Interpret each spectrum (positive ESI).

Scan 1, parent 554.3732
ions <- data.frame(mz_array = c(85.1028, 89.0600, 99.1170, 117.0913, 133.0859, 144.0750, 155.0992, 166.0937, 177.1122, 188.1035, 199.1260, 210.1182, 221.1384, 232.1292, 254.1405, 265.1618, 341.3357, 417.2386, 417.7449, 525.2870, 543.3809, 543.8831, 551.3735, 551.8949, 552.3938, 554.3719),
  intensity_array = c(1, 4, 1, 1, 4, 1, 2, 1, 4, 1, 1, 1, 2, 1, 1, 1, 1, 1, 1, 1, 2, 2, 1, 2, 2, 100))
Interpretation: Small ions: 133.0859 C6H13O3+, 117.0913 C6H13O2+, 99.1170 C7H15+, 89.0600 C4H9O2+. Possible markers: 133.0859 (polyethylene glycol unit), 89.0600 (polyethylene glycol unit). No formula scored well. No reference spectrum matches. It comes off at 482 s.

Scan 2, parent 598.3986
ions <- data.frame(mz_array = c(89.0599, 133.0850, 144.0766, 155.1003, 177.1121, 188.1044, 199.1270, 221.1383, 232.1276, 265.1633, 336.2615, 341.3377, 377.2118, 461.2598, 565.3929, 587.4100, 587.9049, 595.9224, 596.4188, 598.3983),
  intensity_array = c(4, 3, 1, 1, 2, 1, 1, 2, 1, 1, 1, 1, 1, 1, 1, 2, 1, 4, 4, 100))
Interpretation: Small ions: 144.0766 C5H10N3O2+, 89.0599 C4H9O2+. Possible markers: 89.0599 (polyethylene glycol unit). No formula scored well. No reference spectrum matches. It comes off at 482 s.

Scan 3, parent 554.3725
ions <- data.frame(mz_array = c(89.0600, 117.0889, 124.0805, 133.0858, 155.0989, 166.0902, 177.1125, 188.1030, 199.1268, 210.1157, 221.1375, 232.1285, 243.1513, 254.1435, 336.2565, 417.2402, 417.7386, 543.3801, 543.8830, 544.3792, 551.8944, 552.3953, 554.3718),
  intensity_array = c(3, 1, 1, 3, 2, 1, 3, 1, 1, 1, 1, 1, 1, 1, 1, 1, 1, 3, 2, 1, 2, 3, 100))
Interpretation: Small ions: 133.0858 C6H13O3+, 89.0600 C4H9O2+. Possible markers: 133.0858 (polyethylene glycol unit), 89.0600 (polyethylene glycol unit). No formula scored well. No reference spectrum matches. It comes off at 483 s.

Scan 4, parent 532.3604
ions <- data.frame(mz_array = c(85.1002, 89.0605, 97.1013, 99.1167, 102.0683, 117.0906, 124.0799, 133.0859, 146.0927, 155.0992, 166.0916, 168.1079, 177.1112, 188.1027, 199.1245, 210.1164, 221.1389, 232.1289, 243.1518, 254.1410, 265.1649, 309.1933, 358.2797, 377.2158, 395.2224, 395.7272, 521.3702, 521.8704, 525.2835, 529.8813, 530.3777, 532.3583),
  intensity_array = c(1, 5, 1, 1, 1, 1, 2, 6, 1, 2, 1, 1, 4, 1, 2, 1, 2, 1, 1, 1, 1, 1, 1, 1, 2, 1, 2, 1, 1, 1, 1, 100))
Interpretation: Small ions: 133.0859 C6H13O3+, 117.0906 C6H13O2+, 99.1167 C7H15+, 97.1013 C7H13+. Possible markers: 133.0859 (polyethylene glycol unit). No formula scored well. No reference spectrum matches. It comes off at 483 s.

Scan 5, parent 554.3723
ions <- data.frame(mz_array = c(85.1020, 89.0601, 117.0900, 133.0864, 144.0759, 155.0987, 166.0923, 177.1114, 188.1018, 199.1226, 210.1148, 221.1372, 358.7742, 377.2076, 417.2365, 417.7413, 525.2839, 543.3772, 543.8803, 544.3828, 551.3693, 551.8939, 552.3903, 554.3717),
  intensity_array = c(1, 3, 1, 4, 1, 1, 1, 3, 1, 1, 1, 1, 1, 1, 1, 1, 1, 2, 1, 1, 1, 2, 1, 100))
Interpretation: Small ions: 144.0759 C5H10N3O2+, 133.0864 C6H13O3+, 89.0601 C4H9O2+. Possible markers: 133.0864 (polyethylene glycol unit), 89.0601 (polyethylene glycol unit). No formula scored well. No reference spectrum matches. It comes off at 484 s.

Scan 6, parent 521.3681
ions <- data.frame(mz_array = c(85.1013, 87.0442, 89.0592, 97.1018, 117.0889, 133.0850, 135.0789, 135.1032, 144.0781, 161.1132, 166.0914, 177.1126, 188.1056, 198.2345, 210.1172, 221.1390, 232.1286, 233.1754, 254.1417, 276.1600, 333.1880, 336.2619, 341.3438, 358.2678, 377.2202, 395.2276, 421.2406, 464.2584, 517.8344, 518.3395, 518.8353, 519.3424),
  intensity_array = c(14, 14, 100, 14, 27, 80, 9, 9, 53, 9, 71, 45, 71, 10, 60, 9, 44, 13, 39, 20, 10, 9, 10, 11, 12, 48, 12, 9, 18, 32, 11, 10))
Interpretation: Small ions: 89.0592 C4H9O2+, 87.0442 C4H7O2+, 85.1013 C6H13+. Possible markers: 89.0592 (polyethylene glycol unit). No formula scored well. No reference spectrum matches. It comes off at 484 s.

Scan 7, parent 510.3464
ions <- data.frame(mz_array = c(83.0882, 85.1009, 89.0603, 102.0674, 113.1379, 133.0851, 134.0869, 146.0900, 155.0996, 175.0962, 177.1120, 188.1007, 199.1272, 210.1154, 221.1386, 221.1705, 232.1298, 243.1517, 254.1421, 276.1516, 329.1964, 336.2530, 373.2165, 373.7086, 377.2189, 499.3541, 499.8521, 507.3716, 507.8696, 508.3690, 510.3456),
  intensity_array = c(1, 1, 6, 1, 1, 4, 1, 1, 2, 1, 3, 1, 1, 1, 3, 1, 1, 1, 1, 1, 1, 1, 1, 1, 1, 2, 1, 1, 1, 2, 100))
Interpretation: Ion formula probably C25H54NO5P2+. A better scan would help confirm this. It comes off at 485 s.

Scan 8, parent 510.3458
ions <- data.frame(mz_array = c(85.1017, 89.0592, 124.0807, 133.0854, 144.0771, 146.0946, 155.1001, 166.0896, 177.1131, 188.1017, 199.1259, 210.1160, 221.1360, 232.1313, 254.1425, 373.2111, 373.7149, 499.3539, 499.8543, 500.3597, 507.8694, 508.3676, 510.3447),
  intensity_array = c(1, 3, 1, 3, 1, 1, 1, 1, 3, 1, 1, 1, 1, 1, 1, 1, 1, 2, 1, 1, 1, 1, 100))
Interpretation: Ion formula probably C25H54NO5P2+. A better scan would help confirm this. It comes off at 485 s.

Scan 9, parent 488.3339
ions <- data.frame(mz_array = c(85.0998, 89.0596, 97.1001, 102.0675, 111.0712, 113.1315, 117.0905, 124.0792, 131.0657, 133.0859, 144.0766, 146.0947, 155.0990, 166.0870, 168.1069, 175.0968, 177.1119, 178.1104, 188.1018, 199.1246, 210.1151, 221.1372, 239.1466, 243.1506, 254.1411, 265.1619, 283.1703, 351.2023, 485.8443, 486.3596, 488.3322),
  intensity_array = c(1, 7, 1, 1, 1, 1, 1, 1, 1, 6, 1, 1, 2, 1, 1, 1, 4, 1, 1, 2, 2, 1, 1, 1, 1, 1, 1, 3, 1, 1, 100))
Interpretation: Small ions: 144.0766 C5H10N3O2+, 133.0859 C6H13O3+, 89.0596 C4H9O2+. Possible markers: 133.0859 (polyethylene glycol unit), 89.0596 (polyethylene glycol unit). No formula scored well. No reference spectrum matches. It comes off at 486 s.

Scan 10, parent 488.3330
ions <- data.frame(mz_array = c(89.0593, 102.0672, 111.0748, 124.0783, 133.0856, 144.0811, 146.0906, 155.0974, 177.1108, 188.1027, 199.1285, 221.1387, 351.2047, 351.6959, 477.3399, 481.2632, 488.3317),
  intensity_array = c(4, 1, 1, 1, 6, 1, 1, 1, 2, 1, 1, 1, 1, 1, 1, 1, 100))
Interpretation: Small ions: 144.0811 C10H10N+, 133.0856 C6H13O3+, 89.0593 C4H9O2+. Possible markers: 133.0856 (polyethylene glycol unit), 89.0593 (polyethylene glycol unit). No formula scored well. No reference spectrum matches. It comes off at 486 s.

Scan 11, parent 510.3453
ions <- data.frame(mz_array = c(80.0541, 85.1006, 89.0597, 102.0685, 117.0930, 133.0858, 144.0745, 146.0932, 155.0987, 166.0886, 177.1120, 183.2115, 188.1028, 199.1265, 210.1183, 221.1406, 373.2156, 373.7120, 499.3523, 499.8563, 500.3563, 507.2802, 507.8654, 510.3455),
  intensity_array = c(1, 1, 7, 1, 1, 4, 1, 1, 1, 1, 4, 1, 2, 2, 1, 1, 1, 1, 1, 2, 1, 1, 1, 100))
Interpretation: Ion formula probably C25H54NO5P2+. A better scan would help confirm this. It comes off at 486 s.

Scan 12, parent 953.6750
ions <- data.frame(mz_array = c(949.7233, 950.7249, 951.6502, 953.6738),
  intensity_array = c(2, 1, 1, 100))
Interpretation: Ion formula probably C48H98NaO16+. This ion alone may not settle the call. It comes off at 487 s.

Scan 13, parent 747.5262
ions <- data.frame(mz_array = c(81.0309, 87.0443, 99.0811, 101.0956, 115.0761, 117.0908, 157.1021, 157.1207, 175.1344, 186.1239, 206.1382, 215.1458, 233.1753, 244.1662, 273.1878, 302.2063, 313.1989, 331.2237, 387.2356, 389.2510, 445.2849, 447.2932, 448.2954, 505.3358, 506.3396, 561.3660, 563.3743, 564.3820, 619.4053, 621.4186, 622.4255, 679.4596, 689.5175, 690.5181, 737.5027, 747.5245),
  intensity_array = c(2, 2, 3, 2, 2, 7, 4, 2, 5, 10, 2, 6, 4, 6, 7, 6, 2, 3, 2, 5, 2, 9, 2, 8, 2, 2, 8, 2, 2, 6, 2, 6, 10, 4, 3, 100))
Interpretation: Small ions: 117.0908 C6H13O2+, 87.0443 C4H7O2+. No formula scored well. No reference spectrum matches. It comes off at 489 s.

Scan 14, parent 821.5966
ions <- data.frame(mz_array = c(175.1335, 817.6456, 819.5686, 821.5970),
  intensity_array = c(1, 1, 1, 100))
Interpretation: Ion formula probably C42H86NaO13+. This ion alone may not settle the call. It comes off at 489 s.

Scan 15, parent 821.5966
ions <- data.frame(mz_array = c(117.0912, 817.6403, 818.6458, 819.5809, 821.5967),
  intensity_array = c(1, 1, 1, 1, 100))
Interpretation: Ion formula probably C42H86NaO13+. This ion alone may not settle the call. It comes off at 490 s.

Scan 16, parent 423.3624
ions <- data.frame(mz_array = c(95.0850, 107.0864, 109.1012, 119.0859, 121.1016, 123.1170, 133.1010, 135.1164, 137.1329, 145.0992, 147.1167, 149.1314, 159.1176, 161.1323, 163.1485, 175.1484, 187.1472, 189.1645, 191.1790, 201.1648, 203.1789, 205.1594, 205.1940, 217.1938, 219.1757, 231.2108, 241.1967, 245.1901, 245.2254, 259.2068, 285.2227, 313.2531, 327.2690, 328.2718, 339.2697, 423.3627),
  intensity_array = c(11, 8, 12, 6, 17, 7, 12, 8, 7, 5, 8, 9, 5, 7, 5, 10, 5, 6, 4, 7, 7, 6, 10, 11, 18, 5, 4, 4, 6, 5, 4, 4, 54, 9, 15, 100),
  label = c("C7H11+", NA, "C8H13+", "C9H11+", "C9H13+", "C9H15+", "C10H13+", "C10H15+", "C10H17+", NA, "C11H15+", "C11H17+", NA, "C12H17+", "C12H19+", "C13H19+", "C14H19+", NA, "C14H23+", NA, "C15H23+", NA, "C15H25+", "C16H25+", NA, "C17H27+ (loss of C13H20O)", NA, "C17H25O+ (loss of C13H22)", "C18H29+ (loss of C12H18O)", NA, NA, "C22H33O+ (loss of C8H14)", "C23H35O+ (loss of C7H12)", NA, NA, "C30H47O+ (precursor)"))
Interpretation: Ion C30H47O+, likely [M+H]+ of C30H46O; structure open. It comes off at 490 s.
